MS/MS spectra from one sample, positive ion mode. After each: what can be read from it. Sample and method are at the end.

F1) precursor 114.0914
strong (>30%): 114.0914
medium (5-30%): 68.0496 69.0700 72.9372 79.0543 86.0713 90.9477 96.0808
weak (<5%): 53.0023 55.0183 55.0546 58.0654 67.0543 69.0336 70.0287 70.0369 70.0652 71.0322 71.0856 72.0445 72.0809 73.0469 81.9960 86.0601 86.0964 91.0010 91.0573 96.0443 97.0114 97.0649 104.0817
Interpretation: Ion formula C6H12NO+; adduct and structure open. Possibly formed in the source. RT = 2.4 min.
Peaks:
  114.0914 = C6H12NO+ precursor
  97.0649 = C6H9O+
  96.0808 = C6H10N+
  86.0964 = C5H12N+
  86.0601 = C4H8NO+
  79.0543 = C6H7+
  72.0809 = C4H10N+
  72.0445 = C3H6NO+
  71.0856 = C5H11+
  70.0652 = C4H8N+
  70.0287 = C3H4NO+
  69.0700 = C5H9+
  69.0336 = C4H5O+
  68.0496 = C4H6N+
  67.0543 = C5H7+
  58.0654 = C3H8N+
  55.0546 = C4H7+
  55.0183 = C3H3O+

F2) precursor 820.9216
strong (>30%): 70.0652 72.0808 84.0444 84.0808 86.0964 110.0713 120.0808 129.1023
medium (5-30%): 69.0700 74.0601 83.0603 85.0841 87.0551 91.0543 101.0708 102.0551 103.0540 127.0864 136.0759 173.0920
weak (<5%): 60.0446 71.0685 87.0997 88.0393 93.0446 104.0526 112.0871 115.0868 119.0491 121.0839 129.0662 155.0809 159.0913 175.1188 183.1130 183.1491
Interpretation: Small ions: 173.0920 C7H13N2O3+, 136.0759 C8H10NO+, 129.1023 C6H13N2O+, 127.0864 C6H11N2O+, 120.0808 C8H10N+, 110.0713 C5H8N3+, 103.0540 C8H7+, 102.0551 C4H8NO2+, 101.0708 C4H9N2O+, 91.0543 C7H7+, 87.0551 C3H7N2O+, 86.0964 C5H12N+, 84.0808 C5H10N+, 84.0444 C4H6NO+, 83.0603 C4H7N2+, 74.0601 C3H8NO+, 72.0808 C4H10N+, 70.0652 C4H8N+, 69.0700 C5H9+. RT = 2.4 min

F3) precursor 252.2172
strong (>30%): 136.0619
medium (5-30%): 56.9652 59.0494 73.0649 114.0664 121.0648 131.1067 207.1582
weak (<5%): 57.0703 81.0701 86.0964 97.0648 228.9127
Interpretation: Likely formula C12H26O4 ([M+NH4]+, ion C12H30NO4+). RT = 2.4 min

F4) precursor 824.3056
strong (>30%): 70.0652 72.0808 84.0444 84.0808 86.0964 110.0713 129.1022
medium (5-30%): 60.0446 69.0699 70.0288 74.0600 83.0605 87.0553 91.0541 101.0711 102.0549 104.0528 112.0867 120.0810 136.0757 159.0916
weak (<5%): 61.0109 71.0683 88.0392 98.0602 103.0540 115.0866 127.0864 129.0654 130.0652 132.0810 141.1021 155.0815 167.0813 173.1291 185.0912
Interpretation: Small ions: 159.0916 C10H11N2+, 136.0757 C8H10NO+, 129.1022 C6H13N2O+, 120.0810 C8H10N+, 112.0867 C5H10N3+, 110.0713 C5H8N3+, 102.0549 C4H8NO2+, 101.0711 C4H9N2O+, 91.0541 C7H7+, 87.0553 C3H7N2O+, 86.0964 C5H12N+, 84.0808 C5H10N+, 84.0444 C4H6NO+, 83.0605 C4H7N2+, 74.0600 C3H8NO+, 72.0808 C4H10N+, 70.0652 C4H8N+, 70.0288 C3H4NO+, 69.0699 C5H9+, 60.0446 C2H6NO+. RT = 2.4 min

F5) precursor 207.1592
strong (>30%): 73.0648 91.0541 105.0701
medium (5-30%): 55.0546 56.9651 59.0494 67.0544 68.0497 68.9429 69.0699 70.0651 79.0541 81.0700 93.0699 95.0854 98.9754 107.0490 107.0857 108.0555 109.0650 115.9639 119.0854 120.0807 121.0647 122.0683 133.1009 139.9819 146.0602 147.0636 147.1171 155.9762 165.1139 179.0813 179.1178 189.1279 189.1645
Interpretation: Small ions: 165.1139 C8H13N4+, 120.0807 C8H10N+, 108.0555 C5H6N3+, 73.0648 C4H9O+, 70.0651 C4H8N+, 68.0497 C4H6N+, 59.0494 C3H7O+. RT = 2.4 min

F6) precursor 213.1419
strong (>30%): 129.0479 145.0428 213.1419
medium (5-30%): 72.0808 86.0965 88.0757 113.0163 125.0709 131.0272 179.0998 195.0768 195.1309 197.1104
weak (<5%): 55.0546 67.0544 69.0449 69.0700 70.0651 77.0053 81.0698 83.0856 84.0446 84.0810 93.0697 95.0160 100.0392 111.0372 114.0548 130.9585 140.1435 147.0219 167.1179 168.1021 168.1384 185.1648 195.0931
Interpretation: Precursor loses H2O to 195.1309. Small ions: 140.1435 C9H18N+, 93.0697 C7H9+, 86.0965 C5H12N+, 84.0810 C5H10N+, 83.0856 C6H11+, 81.0698 C6H9+, 72.0808 C4H10N+, 70.0651 C4H8N+, 69.0700 C5H9+, 69.0449 C3H5N2+, 55.0546 C4H7+. RT = 2.5 min

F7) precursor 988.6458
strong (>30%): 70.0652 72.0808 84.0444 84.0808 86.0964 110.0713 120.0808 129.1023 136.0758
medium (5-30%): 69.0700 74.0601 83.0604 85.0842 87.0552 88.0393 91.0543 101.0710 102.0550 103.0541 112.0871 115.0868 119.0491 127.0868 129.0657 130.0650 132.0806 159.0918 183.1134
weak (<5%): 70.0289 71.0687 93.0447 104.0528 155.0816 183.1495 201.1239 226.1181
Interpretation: Small ions: 159.0918 C10H11N2+, 136.0758 C8H10NO+, 132.0806 C9H10N+, 130.0650 C9H8N+, 129.1023 C6H13N2O+, 129.0657 C5H9N2O2+, 127.0868 C6H11N2O+, 120.0808 C8H10N+, 115.0868 C5H11N2O+, 112.0871 C5H10N3+, 110.0713 C5H8N3+, 103.0541 C8H7+, 102.0550 C4H8NO2+, 101.0710 C4H9N2O+, 91.0543 C7H7+, 88.0393 C3H6NO2+, 87.0552 C3H7N2O+, 86.0964 C5H12N+, 84.0808 C5H10N+, 84.0444 C4H6NO+, 83.0604 C4H7N2+, 74.0601 C3H8NO+, 72.0808 C4H10N+, 70.0652 C4H8N+, 69.0700 C5H9+. RT = 2.5 min

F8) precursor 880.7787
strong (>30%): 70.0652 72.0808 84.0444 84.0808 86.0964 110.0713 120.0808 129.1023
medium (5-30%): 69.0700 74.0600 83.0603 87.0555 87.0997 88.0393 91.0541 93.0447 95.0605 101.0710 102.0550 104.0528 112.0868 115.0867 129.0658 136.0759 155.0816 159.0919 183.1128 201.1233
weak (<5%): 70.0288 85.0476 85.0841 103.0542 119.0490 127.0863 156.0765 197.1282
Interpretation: Small ions: 159.0919 C10H11N2+, 155.0816 C7H11N2O2+, 136.0759 C8H10NO+, 129.1023 C6H13N2O+, 129.0658 C5H9N2O2+, 120.0808 C8H10N+, 115.0867 C5H11N2O+, 112.0868 C5H10N3+, 110.0713 C5H8N3+, 102.0550 C4H8NO2+, 101.0710 C4H9N2O+, 95.0605 C5H7N2+, 93.0447 C5H5N2+, 91.0541 C7H7+, 88.0393 C3H6NO2+, 87.0555 C3H7N2O+, 86.0964 C5H12N+, 84.0808 C5H10N+, 84.0444 C4H6NO+, 83.0603 C4H7N2+, 74.0600 C3H8NO+, 72.0808 C4H10N+, 70.0652 C4H8N+, 69.0700 C5H9+. RT = 2.6 min

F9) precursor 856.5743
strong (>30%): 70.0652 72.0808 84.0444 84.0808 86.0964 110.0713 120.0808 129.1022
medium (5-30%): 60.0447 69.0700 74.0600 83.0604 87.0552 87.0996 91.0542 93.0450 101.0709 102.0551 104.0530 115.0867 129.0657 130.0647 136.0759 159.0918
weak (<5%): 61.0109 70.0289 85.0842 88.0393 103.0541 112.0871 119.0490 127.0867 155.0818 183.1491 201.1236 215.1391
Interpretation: Small ions: 159.0918 C10H11N2+, 136.0759 C8H10NO+, 130.0647 C9H8N+, 129.1022 C6H13N2O+, 129.0657 C5H9N2O2+, 120.0808 C8H10N+, 115.0867 C5H11N2O+, 110.0713 C5H8N3+, 102.0551 C4H8NO2+, 101.0709 C4H9N2O+, 93.0450 C5H5N2+, 91.0542 C7H7+, 87.0552 C3H7N2O+, 86.0964 C5H12N+, 84.0808 C5H10N+, 84.0444 C4H6NO+, 83.0604 C4H7N2+, 74.0600 C3H8NO+, 72.0808 C4H10N+, 70.0652 C4H8N+, 69.0700 C5H9+, 60.0447 C2H6NO+. RT = 2.7 min

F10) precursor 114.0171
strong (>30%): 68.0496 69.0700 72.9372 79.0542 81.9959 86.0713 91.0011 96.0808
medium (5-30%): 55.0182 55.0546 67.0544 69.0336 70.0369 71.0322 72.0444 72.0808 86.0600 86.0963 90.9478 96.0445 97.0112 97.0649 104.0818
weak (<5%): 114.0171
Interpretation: Small ions: 55.0182 C3H3O+. RT = 2.7 min

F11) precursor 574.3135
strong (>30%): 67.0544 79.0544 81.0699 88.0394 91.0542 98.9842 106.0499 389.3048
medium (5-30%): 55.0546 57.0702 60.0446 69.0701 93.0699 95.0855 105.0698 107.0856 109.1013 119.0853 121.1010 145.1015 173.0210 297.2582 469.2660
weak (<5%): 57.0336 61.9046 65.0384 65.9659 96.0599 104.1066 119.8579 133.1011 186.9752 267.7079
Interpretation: A weak lead: LPS 22:4, C28H48NO9P, [M+H]+. RT = 2.9 min.
Peaks:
  389.3048 = C25H41O3+
  297.2582 = C22H33+
  173.0210 = C3H10O6P+
  145.1015 = C11H13+
  133.1011 = C10H13+
  121.1010 = C9H13+
  119.0853 = C9H11+
  109.1013 = C8H13+
  107.0856 = C8H11+
  106.0499 = C3H8NO3+
  105.0698 = C8H9+
  98.9842 = H4O4P+
  95.0855 = C7H11+
  93.0699 = C7H9+
  91.0542 = C7H7+
  88.0394 = C3H6NO2+
  81.0699 = C6H9+
  79.0544 = C6H7+
  69.0701 = C5H9+
  67.0544 = C5H7+
  60.0446 = C2H6NO+
  57.0702 = C4H9+
  57.0336 = C3H5O+
  55.0546 = C4H7+

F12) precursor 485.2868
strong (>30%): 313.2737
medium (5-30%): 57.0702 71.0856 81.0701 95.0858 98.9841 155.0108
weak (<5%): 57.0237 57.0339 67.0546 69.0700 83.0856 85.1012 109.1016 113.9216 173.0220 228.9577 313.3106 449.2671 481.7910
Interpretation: A weak lead: LPG 16:0, C22H45O9P, [M+H]+. RT = 3.0 min.
Peaks:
  313.2737 = C19H37O3+
  155.0108 = C3H8O5P+
  98.9841 = H4O4P+
  95.0858 = C7H11+
  81.0701 = C6H9+
  71.0856 = C5H11+
  69.0700 = C5H9+
  67.0546 = C5H7+
  57.0702 = C4H9+
  57.0339 = C3H5O+

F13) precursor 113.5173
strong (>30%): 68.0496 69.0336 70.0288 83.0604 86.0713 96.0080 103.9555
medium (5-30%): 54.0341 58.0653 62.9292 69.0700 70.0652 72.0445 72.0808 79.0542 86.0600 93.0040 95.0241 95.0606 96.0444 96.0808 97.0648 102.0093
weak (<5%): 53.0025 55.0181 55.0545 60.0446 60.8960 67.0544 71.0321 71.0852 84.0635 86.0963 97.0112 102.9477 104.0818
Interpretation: Unknown. RT = 3.5 min

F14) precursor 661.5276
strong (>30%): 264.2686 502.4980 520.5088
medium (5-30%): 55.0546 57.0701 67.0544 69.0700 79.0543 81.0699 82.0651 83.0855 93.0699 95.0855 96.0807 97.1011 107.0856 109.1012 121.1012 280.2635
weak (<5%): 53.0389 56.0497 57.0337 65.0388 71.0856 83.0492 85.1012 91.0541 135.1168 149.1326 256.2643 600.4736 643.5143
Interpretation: Probably PE-Cer 34:1;O2, C36H73N2O6P, as [M+H]+. RT = 3.6 min.
Peaks:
  520.5088 = C34H66NO2+
  502.4980 = C34H64NO+
  280.2635 = C18H34NO+
  264.2686 = C18H34N+
  121.1012 = C9H13+
  109.1012 = C8H13+
  107.0856 = C8H11+
  97.1011 = C7H13+
  96.0807 = C6H10N+
  95.0855 = C7H11+
  93.0699 = C7H9+
  91.0541 = C7H7+
  83.0855 = C6H11+
  82.0651 = C5H8N+
  81.0699 = C6H9+
  79.0543 = C6H7+
  71.0856 = C5H11+
  69.0700 = C5H9+
  67.0544 = C5H7+
  57.0701 = C4H9+
  55.0546 = C4H7+

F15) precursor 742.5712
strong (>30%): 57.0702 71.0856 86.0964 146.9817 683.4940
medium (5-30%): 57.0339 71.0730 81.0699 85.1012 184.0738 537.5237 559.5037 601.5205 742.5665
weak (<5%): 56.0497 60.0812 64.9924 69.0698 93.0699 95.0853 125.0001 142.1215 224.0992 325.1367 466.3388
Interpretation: Tentative composition C40H82NNaO7P+. RT = 4.0 min.
Peaks:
  742.5665 = C40H82NNaO7P+ precursor
  601.5205 = C39H69O4+
  537.5237 = C35H69O3+
  146.9817 = C2H5NaO4P+
  86.0964 = C5H12N+
  85.1012 = C6H13+
  81.0699 = C6H9+
  71.0856 = C5H11+
  69.0698 = C5H9+
  57.0702 = C4H9+
  57.0339 = C3H5O+

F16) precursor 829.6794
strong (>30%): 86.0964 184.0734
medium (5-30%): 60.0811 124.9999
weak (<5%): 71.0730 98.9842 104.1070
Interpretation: Tentative composition C47H94N2O7P+. RT = 4.3 min.
Peaks:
  184.0734 = C5H15NO4P+
  124.9999 = C2H6O4P+
  86.0964 = C5H12N+
  60.0811 = C3H10N+

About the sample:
Acquired on: Q Exactive
Method: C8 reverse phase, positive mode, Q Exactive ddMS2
Run type: blank
Study: Mice GIMap Small-Intestine Positive
MassIVE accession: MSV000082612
